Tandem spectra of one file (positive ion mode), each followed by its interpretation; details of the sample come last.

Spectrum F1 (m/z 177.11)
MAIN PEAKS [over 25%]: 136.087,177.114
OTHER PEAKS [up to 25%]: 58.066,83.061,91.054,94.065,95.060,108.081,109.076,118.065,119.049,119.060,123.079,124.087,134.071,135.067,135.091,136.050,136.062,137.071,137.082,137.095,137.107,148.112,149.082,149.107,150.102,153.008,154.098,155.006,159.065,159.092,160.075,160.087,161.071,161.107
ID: No confident match or formula. Elutes at 829 s.

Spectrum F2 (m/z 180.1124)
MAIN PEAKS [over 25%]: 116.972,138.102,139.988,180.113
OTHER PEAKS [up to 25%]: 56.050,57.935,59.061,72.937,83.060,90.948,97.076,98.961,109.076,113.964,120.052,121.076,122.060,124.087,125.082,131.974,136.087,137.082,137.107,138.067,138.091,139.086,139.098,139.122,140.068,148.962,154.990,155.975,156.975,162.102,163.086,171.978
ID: No annotation. Elutes at 829 s.

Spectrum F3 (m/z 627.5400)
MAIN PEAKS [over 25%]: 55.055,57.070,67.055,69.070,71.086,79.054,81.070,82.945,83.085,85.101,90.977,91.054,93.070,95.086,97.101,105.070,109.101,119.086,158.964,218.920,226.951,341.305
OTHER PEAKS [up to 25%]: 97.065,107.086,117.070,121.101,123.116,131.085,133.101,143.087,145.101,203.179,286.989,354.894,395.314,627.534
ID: No confident match or formula. Elutes at 829 s.

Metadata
Mass spectrometer: Q Exactive
Study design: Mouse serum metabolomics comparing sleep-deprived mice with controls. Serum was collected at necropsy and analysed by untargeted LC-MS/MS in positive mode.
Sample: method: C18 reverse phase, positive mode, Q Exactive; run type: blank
Data set: ONR Primary - plasma
Keywords: sleep, GNPS, plasma, metabolomics
